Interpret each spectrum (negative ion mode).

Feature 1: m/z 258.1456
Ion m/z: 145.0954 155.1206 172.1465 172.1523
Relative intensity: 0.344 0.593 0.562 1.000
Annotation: Ion formula probably C11H20N3O4-. This scan alone may not settle the call. Much of the strong signal is not assigned to this ion. Observed at 6.2 min. CE 30.

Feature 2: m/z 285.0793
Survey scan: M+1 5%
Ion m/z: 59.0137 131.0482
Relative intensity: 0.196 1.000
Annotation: Ion formula probably C9H17O10-. This ion alone may not settle the call. Much of the strong signal is not assigned to this ion. Observed at 6.2 min. CE 30.

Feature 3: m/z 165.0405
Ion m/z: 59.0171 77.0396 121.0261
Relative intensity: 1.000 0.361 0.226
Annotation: The ion is C5H9O6-. This scan alone may not settle the call. Much of the strong signal is not assigned to this ion. Observed at 6.2 min. CE 30.

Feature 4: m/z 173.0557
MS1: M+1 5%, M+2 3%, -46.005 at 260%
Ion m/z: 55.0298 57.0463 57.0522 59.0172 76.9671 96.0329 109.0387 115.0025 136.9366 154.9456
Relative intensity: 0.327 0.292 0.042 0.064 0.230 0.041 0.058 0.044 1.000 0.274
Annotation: Ion formula probably C6H9N2O4-. This ion alone may not settle the call. Much of the strong signal is not assigned to this ion. Observed at 6.2 min. CE 30.

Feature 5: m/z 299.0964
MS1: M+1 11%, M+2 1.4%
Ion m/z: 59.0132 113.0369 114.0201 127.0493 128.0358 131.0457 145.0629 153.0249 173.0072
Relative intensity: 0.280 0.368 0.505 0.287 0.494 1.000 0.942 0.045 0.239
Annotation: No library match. No formula scored well. Fragments with one fitting formula: 114.0201 C4H4NO3-, 59.0132 C2H3O2-. Observed at 6.2 min. CE 30.

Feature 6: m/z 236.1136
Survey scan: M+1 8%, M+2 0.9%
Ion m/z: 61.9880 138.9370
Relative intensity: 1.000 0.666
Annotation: Ion formula probably C9H18NO6-. This scan alone may not settle the call. Confidence 0.89. Observed at 6.3 min. CE 30.

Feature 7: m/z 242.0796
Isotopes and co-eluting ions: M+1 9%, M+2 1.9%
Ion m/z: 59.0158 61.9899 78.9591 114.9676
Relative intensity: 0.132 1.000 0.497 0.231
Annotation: The ion is C7H17NO6P-. This scan alone may not settle the call. Much of the strong signal is not assigned to this ion. Observed at 6.3 min. CE 30.

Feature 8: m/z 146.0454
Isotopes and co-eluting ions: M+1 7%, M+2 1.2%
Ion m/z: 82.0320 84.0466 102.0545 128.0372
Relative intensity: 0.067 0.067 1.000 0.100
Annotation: The ion is C5H8NO4-. This scan alone may not settle the call. Observed at 6.4 min. CE 30.

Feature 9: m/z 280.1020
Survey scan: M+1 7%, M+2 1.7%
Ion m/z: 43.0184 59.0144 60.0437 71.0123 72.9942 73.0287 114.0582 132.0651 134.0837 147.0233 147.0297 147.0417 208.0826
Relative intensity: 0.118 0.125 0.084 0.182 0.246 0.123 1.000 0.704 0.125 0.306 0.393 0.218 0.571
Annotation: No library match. No formula scored well. Fragments with one fitting formula: 73.0287 C3H5O2-, 72.9942 C2HO3-, 59.0144 C2H3O2-, 43.0184 C2H3O-. Observed at 6.4 min. CE 30.

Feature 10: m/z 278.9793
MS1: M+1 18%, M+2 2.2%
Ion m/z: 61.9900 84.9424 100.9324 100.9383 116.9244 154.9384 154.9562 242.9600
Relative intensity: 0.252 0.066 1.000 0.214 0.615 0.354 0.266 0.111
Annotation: Likely inorganic or metal-containing ion. Confidence 0.80. Observed at 6.4 min. CE 30.

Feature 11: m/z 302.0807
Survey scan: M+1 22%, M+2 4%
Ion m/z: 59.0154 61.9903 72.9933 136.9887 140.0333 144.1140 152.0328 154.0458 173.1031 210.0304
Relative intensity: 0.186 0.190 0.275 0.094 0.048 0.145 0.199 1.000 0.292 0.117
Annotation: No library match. No formula scored well. Fragments with one fitting formula: 72.9933 C2HO3-. Observed at 6.4 min. CE 30.

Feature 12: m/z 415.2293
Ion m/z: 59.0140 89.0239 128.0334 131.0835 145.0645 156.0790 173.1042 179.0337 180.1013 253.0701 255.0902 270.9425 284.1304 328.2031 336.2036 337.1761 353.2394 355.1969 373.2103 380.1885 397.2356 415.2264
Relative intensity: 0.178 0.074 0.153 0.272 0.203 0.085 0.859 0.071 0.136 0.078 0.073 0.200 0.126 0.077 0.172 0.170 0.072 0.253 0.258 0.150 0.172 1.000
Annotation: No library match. No formula scored well. Fragments with one fitting formula: 89.0239 C3H5O3-, 59.0140 C2H3O2-. Observed at 6.4 min. CE 30.

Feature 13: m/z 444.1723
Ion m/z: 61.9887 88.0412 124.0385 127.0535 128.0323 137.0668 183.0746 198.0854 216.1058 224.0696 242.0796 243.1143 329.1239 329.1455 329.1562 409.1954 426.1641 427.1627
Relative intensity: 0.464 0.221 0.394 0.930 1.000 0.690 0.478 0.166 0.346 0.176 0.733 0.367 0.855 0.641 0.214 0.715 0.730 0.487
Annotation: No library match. No formula scored well. Mass differences fit H2O to 426.1641. Fragments with one fitting formula: 88.0412 C3H6NO2-. Observed at 6.4 min. CE 30.

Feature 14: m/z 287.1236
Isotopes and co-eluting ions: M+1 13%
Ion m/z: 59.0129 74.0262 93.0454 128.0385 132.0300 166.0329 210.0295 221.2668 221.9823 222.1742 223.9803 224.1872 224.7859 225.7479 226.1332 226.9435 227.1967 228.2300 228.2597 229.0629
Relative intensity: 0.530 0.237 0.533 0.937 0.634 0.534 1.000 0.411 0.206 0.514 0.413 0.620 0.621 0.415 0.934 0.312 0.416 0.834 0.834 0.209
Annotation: Ion formula probably C12H19N2O6-. This ion alone may not settle the call. Much of the strong signal is not assigned to this ion. Observed at 6.4 min. CE 30.

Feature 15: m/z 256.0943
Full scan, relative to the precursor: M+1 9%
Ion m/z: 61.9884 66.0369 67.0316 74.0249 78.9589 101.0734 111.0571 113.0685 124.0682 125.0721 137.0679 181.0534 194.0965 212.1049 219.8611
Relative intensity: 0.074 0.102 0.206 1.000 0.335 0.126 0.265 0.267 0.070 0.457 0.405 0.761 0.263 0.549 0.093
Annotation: Tentatively Glycero-3-phosphocholine, C[N+](C)(C)CCOP(=O)([O-])OCC(O)CO or a related isomer (C8H20NO6P, [M-H]-). Likely class: Glycerophospholipids. This scan alone may not settle the call. Confidence 0.62. Observed at 6.4 min. CE 30.
Peak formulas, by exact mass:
212.1049 = C7H19NO4P-
194.0965 = C7H17NO3P-
78.9589 = O3P-
74.0249 = C2H4NO2-
Chance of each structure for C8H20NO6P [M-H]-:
Glycero-3-phosphocholine, C[N+](C)(C)CCOP(=O)([O-])OCC(O)CO 21%
none of these 79%

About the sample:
MS platform: ABI Sciex 6600 TripleTOF
Run details: run type: pooled QC; method: HILIC, negative mode; chromatography: HILIC; ACQUITY UPLC BEH Amide (100 x 2.1mm,1.7um); material: Holobiont; sample source: holobiont
Study: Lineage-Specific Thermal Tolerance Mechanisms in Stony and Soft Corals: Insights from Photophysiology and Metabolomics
